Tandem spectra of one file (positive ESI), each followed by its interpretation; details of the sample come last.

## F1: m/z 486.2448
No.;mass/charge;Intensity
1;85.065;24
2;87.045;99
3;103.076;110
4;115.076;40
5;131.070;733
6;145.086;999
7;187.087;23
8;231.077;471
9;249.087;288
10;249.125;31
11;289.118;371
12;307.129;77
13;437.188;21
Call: By mass alone: 145.086 C7H13O3+, 131.070 C6H11O3+, 103.076 C5H11O2+, 87.045 C4H7O2+. Formula: undetermined. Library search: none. Retention 7.6 min.

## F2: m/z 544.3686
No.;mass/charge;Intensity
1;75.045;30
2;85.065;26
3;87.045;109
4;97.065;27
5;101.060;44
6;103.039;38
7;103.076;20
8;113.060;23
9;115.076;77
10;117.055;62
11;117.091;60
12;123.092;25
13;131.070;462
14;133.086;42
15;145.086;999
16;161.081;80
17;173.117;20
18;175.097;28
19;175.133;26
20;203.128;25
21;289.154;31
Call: Formula candidates: C25H54NO11+ (score 0.72, explains 88%). If right, neutral C25H50O11, [M+NH4]+. Under C25H54NO11+: assigned ions: 161.081 C7H13O4+, 145.086 C7H13O3+, 133.086 C6H13O3+, 131.070 C6H11O3+, 117.091 C6H13O2+, 117.055 C5H9O3+, 115.076 C6H11O2+, 101.060 C5H9O2+, 87.045 C4H7O2+. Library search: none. Retention 7.7 min.

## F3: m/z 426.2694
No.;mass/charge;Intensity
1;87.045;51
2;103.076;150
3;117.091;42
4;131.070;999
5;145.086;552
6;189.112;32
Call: Ion C19H40NO9+, likely [M+NH4]+ of C19H36O9; structure open. Estimated probability 0.85. Retention 7.7 min.
Peak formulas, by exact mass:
- 145.086: C7H13O3+
- 131.070: C6H11O3+
- 117.091: C6H13O2+
- 103.076: C5H11O2+
- 87.045: C4H7O2+

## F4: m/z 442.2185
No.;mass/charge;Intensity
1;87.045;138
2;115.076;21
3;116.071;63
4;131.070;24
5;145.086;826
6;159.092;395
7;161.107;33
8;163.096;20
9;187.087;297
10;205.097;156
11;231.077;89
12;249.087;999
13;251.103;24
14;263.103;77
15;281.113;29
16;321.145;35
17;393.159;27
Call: By mass alone: 145.086 C7H13O3+, 116.071 C5H10NO2+, 87.045 C4H7O2+. Formula: undetermined. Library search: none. Retention 7.7 min.

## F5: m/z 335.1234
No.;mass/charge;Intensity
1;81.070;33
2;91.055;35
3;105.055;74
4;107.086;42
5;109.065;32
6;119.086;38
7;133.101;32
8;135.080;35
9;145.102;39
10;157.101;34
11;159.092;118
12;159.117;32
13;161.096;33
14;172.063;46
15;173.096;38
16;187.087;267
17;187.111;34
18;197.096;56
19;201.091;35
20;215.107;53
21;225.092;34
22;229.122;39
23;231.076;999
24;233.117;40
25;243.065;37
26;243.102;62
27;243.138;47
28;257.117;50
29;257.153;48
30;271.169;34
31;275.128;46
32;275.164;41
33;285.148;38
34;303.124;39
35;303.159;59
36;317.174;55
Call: Mass differences fit C6H8O6 to 159.092. By mass alone: 159.092 C10H11N2+, 105.055 C4H9O3+. Formula: undetermined. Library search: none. Retention 7.7 min.

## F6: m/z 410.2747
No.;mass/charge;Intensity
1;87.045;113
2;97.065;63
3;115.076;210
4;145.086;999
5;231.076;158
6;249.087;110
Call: Formula candidates: C19H40NO8+ (score 0.87, explains 69%). If right, neutral C19H36O8, [M+NH4]+. Under C19H40NO8+: peaks explained: 145.086 C7H13O3+, 115.076 C6H11O2+, 97.065 C6H9O+, 87.045 C4H7O2+. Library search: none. Retention 7.8 min.

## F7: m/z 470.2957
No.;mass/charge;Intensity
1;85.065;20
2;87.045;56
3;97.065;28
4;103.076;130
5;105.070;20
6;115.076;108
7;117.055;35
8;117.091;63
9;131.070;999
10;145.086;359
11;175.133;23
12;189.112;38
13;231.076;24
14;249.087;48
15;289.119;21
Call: Ion C21H44NO10+, likely [M+NH4]+ of C21H40O10; structure open. Estimated probability 0.82. Retention 7.8 min.
Candidates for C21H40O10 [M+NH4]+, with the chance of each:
- 18% C=COCCOCCOCCOCCOCCOCCOCCOCCC(=O)OCC
- 82% not listed
Peak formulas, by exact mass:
- 145.086: C7H13O3+
- 131.070: C6H11O3+
- 117.091: C6H13O2+
- 115.076: C6H11O2+
- 103.076: C5H11O2+
- 87.045: C4H7O2+

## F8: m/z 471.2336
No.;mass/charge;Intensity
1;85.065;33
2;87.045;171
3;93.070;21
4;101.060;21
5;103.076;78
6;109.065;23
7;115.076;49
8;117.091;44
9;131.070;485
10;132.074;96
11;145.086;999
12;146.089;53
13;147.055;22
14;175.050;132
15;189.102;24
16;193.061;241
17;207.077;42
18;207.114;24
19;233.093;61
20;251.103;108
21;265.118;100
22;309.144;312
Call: By mass alone: 145.086 C7H13O3+, 131.070 C6H11O3+, 103.076 C5H11O2+, 87.045 C4H7O2+. Formula: undetermined. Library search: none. Retention 7.8 min.

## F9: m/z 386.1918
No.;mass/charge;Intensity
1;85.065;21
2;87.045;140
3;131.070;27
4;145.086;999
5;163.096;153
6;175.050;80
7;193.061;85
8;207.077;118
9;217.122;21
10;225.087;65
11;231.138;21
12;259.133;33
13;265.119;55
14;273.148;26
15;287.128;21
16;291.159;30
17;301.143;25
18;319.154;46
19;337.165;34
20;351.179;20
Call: By mass alone: 145.086 C7H13O3+, 87.045 C4H7O2+. Formula candidates: C17H28N3O7+ (score 0.41, explains 92%). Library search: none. Retention 7.8 min.

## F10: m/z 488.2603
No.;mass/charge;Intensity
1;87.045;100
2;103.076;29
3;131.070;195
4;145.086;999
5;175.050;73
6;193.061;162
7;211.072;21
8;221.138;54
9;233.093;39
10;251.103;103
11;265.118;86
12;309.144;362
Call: By mass alone: 145.086 C7H13O3+, 131.070 C6H11O3+, 87.045 C4H7O2+. Formula: undetermined. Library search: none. Retention 7.8 min.

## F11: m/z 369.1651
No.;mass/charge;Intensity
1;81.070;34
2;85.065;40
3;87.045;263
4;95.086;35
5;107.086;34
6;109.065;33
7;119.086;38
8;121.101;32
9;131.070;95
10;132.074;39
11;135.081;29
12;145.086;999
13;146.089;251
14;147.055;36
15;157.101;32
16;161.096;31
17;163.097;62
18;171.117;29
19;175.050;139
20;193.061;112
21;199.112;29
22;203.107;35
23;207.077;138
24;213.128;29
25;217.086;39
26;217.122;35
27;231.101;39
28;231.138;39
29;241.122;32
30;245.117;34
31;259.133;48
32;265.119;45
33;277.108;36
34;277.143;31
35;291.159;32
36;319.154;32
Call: Best ion formula, uncertain: C17H25N2O7+. Estimated probability 0.56. Retention 7.8 min.
Peak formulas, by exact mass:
- 265.119: C13H17N2O4+
- 259.133: C16H19O3+
- 207.077: C10H11N2O3+
- 193.061: C9H9N2O3+
- 175.050: C9H7N2O2+
- 163.097: C7H15O4+
- 145.086: C7H13O3+
- 131.070: C6H11O3+
- 87.045: C4H7O2+
- 85.065: C5H9O+

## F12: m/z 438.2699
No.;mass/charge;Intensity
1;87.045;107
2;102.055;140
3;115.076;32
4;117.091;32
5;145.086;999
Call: Formula candidates: C20H40NO9+ (score 0.83, explains 91%). Under C20H40NO9+: fragment formulas: 145.086 C7H13O3+, 87.045 C4H7O2+. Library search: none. Retention 7.9 min.

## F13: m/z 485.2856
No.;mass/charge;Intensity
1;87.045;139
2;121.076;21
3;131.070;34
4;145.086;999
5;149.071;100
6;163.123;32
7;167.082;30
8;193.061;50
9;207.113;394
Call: By mass alone: 145.086 C7H13O3+, 87.045 C4H7O2+. Formula candidates: C24H41N2O8+ (score 0.43, explains 78%). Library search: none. Retention 7.9 min.

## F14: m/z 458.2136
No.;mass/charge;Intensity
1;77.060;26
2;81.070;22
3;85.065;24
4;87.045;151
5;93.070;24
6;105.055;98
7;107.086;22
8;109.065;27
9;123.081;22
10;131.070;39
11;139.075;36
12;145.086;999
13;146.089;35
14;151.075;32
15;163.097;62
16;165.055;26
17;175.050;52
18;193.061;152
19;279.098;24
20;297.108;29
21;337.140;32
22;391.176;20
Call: By mass alone: 145.086 C7H13O3+, 105.055 C4H9O3+, 87.045 C4H7O2+. Formula: undetermined. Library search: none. Retention 7.9 min.

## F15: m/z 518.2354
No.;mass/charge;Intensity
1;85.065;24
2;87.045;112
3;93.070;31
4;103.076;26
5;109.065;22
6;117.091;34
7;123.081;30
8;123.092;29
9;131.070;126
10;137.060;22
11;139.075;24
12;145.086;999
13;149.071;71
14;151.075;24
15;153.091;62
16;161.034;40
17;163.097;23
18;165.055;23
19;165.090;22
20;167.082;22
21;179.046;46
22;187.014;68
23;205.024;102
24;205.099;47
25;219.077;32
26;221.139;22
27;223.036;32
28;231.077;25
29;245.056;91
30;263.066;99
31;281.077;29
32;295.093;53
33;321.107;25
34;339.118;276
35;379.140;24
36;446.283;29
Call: By mass alone: 145.086 C7H13O3+, 131.070 C6H11O3+, 87.045 C4H7O2+. Formula: undetermined. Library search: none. Retention 7.9 min.

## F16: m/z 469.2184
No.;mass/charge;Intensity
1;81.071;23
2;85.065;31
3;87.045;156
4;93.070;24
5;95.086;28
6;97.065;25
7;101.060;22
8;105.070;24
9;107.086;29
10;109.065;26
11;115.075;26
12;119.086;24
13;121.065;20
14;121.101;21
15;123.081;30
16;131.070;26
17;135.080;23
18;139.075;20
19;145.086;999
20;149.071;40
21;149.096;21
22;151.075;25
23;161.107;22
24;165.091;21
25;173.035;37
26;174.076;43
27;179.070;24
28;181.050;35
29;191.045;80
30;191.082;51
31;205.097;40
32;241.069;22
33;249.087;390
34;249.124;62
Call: By mass alone: 145.086 C7H13O3+, 87.045 C4H7O2+. Formula candidates: C22H33N2O9+ (score 0.20, explains 96%). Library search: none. Retention 7.9 min.

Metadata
Source given for the study: environmental samples
Acquired on: Q Exactive
Preparation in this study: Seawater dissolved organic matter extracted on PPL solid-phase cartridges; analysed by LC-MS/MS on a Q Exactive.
Setting: coastal survey (MBHUI)
Extract: PPL solid phase extraction
Material: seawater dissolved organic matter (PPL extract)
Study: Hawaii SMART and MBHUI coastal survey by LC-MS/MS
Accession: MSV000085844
